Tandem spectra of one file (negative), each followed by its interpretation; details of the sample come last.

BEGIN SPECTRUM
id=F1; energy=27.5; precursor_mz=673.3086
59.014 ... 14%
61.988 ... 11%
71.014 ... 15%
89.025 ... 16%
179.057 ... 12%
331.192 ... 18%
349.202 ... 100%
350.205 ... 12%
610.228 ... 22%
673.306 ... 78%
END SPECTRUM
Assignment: Losses from the precursor: C12H20O10 to 349.202. Low-mass fragments fit 89.025 C3H5O3-, 71.014 C3H3O2-, 59.014 C2H3O2-.

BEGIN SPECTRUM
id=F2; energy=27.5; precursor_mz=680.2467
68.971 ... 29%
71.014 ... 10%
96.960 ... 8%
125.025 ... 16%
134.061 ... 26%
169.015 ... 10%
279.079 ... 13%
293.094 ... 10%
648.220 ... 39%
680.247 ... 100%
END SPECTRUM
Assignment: Losses from the precursor: CH4O to 648.220. Low-mass fragments fit 125.025 C6H5O3-, 71.014 C3H3O2-.

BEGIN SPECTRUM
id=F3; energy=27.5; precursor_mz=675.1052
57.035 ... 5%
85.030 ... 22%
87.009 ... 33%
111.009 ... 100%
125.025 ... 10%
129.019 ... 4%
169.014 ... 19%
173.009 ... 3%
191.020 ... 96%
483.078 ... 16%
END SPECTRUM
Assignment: Low-mass fragments fit 125.025 C6H5O3-, 111.009 C5H3O3-, 87.009 C3H3O3-, 85.030 C4H5O2-, 57.035 C3H5O-.

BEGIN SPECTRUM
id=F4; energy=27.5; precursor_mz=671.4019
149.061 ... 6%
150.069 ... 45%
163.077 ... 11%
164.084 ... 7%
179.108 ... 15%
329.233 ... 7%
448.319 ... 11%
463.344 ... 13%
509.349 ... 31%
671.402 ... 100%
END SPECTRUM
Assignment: Ion C35H59O12-, likely [M-H]- of C35H60O12; structure open. Likely class: Prenol lipids. Confidence 0.88.
Peak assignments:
  149.061 = C9H9O2-
  150.069 = C9H10O2-•
  163.077 = C10H11O2-
  164.084 = C10H12O2-•
  179.108 = C11H15O2-
  329.233 = C18H33O5-
  448.319 = C27H44O5-•
  463.344 = C28H47O5-
  509.349 = C29H49O7-
  671.402 = C35H59O12- (precursor)

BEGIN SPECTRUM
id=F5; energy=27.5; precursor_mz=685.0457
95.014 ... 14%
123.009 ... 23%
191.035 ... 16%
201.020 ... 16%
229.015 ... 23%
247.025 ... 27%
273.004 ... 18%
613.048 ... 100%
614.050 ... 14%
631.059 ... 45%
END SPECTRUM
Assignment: Ion C27H22ClO19-, likely [M+Cl]- of C27H22O19; structure open. Confidence 0.73.
Peak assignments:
  95.014 = C5H3O2-
  191.035 = C10H7O4-
  247.025 = C12H7O6-
  631.059 = C27H19O18- (loss of H3ClO)

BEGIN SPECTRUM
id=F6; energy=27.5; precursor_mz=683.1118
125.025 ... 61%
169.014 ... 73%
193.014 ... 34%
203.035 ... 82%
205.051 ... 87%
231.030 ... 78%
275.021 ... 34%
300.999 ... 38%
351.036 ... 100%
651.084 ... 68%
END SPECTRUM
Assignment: Tentatively COC(=O)C1OC(=O)c2cc(O)c(O)c(O)c2C1C(CC(=O)OCC1OC(OC(=O)c2cc(O)c(O)c(O)c2)C(O)C(O)C1O)C(=O)O or a related isomer (C28H28O20, [M-H]-). Confidence 0.52.
Peak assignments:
  125.025 = C6H5O3-
  169.014 = C7H5O5-
  193.014 = C9H5O5-
  203.035 = C11H7O4-
  205.051 = C11H9O4-
  231.030 = C12H7O5-
  275.021 = C13H7O7-
  351.036 = C15H11O10-
  651.084 = C27H23O19- (loss of CH4O)

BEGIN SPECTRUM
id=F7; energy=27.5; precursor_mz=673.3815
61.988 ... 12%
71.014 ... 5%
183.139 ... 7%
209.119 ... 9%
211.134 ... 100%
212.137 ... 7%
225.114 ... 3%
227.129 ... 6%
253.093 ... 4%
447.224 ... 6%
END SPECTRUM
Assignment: Ion formula probably C34H57O13-. Confidence 0.51.
Peak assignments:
  71.014 = C3H3O2-
  183.139 = C11H19O2-
  209.119 = C12H17O3-
  211.134 = C12H19O3-
  227.129 = C12H19O4-
  253.093 = C9H17O8-
  447.224 = C21H35O10-

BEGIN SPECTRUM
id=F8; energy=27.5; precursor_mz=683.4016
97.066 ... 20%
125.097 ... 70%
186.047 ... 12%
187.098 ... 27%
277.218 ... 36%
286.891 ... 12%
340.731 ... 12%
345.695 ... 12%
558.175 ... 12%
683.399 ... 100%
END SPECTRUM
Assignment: Ion formula probably C36H59O12-. Confidence 0.70.
Possible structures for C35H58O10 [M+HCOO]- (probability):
  CCCCCCC1C(=O)OC(C)C(O)C=CC=CC=CC=CC=C(C)C(O)CC(O)CC(O)CC(O)CC(O)CC(O)CC1O: 30%
  other: 70%
Peak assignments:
  97.066 = C6H9O-
  125.097 = C8H13O-
  187.098 = C9H15O4-
  277.218 = C18H29O2-
  683.399 = C36H59O12- (precursor)

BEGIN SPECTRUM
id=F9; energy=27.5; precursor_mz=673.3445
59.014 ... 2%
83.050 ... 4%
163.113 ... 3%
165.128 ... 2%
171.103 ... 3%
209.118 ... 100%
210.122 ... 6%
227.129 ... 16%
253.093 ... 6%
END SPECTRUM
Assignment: Likely the lipid MGDG 24:4;O4 (C33H54O14, [M-H]-). Confidence 0.75.
Peak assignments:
  209.118 = C12H17O3-
  227.129 = C12H19O4-
  253.093 = C9H17O8-

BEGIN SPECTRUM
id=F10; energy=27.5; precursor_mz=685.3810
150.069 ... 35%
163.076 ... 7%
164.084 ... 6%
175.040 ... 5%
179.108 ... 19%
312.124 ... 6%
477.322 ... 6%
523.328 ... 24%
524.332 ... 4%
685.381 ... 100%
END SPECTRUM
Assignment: Ion formula probably C35H57O13-. Confidence 0.81.
Peak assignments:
  150.069 = C9H10O2-•
  163.076 = C10H11O2-
  164.084 = C10H12O2-•
  175.040 = C10H7O3-
  179.108 = C11H15O2-
  477.322 = C28H45O6-
  523.328 = C29H47O8-
  685.381 = C35H57O13- (precursor)

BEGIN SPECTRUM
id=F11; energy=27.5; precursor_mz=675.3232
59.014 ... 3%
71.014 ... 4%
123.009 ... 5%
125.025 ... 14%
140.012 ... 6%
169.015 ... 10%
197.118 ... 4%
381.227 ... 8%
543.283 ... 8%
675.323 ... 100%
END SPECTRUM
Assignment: Ion formula probably C32H51O15-. Confidence 0.59.
Peak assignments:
  59.014 = C2H3O2-
  71.014 = C3H3O2-
  125.025 = C6H5O3-
  140.012 = C6H4O4-•
  169.015 = C7H5O5-
  197.118 = C11H17O3-
  543.283 = C27H43O11-
  675.323 = C32H51O15- (precursor)

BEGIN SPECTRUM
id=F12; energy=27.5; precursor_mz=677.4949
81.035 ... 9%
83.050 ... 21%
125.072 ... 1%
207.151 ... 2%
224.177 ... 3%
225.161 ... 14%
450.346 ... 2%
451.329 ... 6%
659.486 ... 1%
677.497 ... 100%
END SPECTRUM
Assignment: Ion formula probably C36H65N6O6-. Confidence 0.81.
Peak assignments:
  81.035 = C5H5O-
  83.050 = C5H7O-
  125.072 = C6H9N2O-
  207.151 = C12H19N2O-
  224.177 = C12H22N3O-
  225.161 = C12H21N2O2-
  450.346 = C24H44N5O3-
  451.329 = C24H43N4O4-
  659.486 = C36H63N6O5- (loss of H2O)
  677.497 = C36H65N6O6- (precursor)

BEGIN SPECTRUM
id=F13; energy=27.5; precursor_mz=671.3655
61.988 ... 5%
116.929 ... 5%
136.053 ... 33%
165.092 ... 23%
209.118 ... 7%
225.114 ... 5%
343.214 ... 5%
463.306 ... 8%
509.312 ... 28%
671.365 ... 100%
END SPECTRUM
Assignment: Losses from the precursor: C6H10O5 to 509.312.

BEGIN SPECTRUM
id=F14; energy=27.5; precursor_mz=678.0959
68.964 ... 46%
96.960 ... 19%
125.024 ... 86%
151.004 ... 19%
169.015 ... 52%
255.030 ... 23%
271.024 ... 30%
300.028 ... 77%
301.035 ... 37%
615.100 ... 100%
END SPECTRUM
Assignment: Low-mass fragments fit 125.024 C6H5O3-.

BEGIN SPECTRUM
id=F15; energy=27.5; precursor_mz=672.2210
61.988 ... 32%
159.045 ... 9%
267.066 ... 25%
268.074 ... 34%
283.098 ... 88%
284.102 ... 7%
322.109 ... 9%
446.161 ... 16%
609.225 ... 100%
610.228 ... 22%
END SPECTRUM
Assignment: Tentative formulas, best first: C36H38N3O6S2- (100% of fragment height).

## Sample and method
Study organism: Persicaria chinensis
MS platform: Q Exactive
Study: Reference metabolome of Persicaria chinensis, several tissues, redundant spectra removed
